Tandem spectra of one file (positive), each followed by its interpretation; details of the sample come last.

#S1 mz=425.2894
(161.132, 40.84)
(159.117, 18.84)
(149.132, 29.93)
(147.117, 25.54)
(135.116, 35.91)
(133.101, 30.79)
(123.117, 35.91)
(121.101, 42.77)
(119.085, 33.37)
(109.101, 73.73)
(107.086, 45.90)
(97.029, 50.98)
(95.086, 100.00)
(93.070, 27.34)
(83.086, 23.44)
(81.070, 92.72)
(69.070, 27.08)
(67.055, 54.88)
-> Fragments with one fitting formula: 161.132 C12H17+, 159.117 C12H15+, 149.132 C11H17+, 147.117 C11H15+, 135.116 C10H15+, 133.101 C10H13+, 123.117 C9H15+, 121.101 C9H13+, 119.085 C9H11+, 109.101 C8H13+, 107.086 C8H11+, 97.029 C5H5O2+, 95.086 C7H11+, 93.070 C7H9+, 83.086 C6H11+, 81.070 C6H9+, 69.070 C5H9+, 67.055 C5H7+. RT = 5.9 min

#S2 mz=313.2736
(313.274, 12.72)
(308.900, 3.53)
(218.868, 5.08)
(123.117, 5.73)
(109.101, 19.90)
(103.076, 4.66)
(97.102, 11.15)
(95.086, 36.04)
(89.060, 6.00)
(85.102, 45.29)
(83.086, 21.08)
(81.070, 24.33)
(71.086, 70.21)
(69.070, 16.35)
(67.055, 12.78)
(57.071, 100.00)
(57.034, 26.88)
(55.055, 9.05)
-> Fragments with one fitting formula: 123.117 C9H15+, 109.101 C8H13+, 97.102 C7H13+, 95.086 C7H11+, 89.060 C4H9O2+, 85.102 C6H13+, 83.086 C6H11+, 81.070 C6H9+, 71.086 C5H11+, 69.070 C5H9+, 67.055 C5H7+. RT = 5.9 min

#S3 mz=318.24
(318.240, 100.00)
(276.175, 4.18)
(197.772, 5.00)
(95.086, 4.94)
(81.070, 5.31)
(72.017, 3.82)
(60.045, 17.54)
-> Fragments with one fitting formula: 95.086 C7H11+, 81.070 C6H9+, 60.045 C2H6NO+. RT = 5.9 min

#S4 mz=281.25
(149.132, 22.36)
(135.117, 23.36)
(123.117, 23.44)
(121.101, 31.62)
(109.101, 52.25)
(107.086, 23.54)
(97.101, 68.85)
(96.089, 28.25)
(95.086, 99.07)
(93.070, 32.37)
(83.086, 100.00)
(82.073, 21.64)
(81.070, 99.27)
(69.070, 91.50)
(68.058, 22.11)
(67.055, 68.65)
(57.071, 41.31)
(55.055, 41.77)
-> Fragments with one fitting formula: 81.070 C6H9+, 69.070 C5H9+, 67.055 C5H7+. RT = 5.8 min

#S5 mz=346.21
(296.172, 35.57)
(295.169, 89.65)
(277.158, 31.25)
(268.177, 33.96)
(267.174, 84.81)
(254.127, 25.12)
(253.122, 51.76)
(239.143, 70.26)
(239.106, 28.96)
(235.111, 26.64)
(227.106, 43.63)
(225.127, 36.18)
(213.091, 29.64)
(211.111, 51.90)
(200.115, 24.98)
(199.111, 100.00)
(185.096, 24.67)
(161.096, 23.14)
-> Tentative composition C21H29O4+. What was isolated is the M+1 isotope of that ion. RT = 5.8 min

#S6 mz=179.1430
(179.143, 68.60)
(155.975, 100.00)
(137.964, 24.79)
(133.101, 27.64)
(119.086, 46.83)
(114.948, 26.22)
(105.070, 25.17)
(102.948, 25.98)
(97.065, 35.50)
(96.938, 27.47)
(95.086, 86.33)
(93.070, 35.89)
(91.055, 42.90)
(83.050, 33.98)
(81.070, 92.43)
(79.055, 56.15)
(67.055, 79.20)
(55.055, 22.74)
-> Fragments with one fitting formula: 133.101 C10H13+, 119.086 C9H11+, 105.070 C8H9+, 97.065 C6H9O+, 95.086 C7H11+, 93.070 C7H9+, 91.055 C7H7+, 83.050 C5H7O+, 81.070 C6H9+, 79.055 C6H7+, 67.055 C5H7+. Often a marker: 91.055 (benzyl or tropylium); isomers are possible. RT = 5.8 min

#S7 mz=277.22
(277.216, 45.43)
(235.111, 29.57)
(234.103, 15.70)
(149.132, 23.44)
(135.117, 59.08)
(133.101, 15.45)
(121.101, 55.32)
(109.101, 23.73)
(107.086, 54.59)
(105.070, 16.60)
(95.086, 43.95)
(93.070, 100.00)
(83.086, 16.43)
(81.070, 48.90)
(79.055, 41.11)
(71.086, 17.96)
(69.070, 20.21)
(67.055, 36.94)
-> Fragments with one fitting formula: 71.086 C5H11+, 69.070 C5H9+, 67.055 C5H7+. RT = 5.8 min

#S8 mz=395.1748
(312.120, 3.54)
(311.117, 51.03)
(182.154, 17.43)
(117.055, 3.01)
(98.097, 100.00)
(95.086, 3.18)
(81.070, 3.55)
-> Fragments with one fitting formula: 98.097 C6H12N+. RT = 5.9 min

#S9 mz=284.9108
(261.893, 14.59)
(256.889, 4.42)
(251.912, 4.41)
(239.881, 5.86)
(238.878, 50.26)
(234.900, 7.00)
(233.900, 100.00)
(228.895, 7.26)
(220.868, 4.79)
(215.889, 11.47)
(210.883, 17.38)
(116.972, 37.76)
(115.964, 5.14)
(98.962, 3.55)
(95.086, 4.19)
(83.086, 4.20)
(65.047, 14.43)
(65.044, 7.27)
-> Reads as inorganic or metal-containing ion. RT = 5.9 min

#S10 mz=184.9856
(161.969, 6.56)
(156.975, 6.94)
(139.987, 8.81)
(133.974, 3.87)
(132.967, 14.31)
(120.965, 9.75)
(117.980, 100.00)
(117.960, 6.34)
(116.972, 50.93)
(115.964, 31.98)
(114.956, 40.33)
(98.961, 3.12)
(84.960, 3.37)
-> Reads as inorganic or metal-containing ion. RT = 5.8 min

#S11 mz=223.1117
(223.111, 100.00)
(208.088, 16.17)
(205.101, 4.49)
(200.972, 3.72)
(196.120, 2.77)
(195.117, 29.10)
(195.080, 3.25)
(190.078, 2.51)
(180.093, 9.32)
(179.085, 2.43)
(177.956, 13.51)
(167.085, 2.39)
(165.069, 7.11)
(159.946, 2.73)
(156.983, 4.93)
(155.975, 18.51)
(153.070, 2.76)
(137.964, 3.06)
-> No annotation. RT = 5.8 min

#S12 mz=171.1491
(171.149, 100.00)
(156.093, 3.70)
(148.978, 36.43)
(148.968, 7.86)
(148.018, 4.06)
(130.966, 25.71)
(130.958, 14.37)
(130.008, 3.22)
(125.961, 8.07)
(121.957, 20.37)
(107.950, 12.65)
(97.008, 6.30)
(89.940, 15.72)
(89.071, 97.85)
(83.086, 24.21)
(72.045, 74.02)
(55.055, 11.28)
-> Fragments with one fitting formula: 89.071 C3H9N2O+, 83.086 C6H11+, 72.045 C3H6NO+, 55.055 C4H7+. RT = 5.9 min

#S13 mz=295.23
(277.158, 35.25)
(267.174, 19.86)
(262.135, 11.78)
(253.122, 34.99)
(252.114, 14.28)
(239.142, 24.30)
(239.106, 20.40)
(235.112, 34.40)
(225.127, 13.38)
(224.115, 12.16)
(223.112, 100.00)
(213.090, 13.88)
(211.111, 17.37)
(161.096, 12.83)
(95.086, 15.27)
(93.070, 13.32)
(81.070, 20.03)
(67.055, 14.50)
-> Fragments with one fitting formula: 95.086 C7H11+, 93.070 C7H9+, 81.070 C6H9+, 67.055 C5H7+. RT = 5.8 min

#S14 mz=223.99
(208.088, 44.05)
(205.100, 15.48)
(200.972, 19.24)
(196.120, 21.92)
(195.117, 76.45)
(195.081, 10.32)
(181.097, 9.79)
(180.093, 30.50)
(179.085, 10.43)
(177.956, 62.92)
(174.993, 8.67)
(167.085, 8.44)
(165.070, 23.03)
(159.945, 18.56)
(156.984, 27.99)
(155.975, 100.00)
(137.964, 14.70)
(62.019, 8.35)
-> Reads as inorganic or metal-containing ion. A better scan would help confirm this. RT = 5.8 min

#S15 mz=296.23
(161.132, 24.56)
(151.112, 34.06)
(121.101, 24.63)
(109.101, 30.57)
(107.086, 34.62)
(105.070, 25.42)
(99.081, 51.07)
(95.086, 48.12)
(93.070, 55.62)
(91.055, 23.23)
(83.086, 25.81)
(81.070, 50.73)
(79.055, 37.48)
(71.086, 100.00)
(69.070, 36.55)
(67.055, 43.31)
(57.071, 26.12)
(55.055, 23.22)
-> Ion formula C18H31O3+; adduct and structure open. What was isolated is the M+1 isotope of that ion. RT = 5.9 min

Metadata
Source: Euphorbiaceae
Instrument: Q-Exactive Plus
Preparation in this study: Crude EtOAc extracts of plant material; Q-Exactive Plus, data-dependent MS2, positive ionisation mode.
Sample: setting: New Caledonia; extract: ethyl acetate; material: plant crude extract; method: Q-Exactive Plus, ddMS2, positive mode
Dataset: New Caledonian Euphorbiaceae part1
Tags: euphorbiaceae, new-caledonia
Accession: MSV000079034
